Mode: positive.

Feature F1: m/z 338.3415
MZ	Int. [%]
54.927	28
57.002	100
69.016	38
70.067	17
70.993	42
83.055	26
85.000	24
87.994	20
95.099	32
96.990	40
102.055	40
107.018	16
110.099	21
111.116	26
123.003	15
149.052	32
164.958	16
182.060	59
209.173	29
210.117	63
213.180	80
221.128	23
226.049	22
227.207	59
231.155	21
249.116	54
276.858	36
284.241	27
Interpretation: No annotation. Observed at 2567 s.

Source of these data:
Species: Homo sapiens
Mass spectrometer: Orbitrap Eclipse
Preparation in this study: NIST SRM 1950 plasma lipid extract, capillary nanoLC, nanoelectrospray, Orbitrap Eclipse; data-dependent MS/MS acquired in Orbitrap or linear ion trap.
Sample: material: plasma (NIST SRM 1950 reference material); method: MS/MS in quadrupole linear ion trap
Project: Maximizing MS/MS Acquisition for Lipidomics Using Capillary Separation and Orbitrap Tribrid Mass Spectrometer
Keywords: lipidomics, nanoLC, tribrid instrument
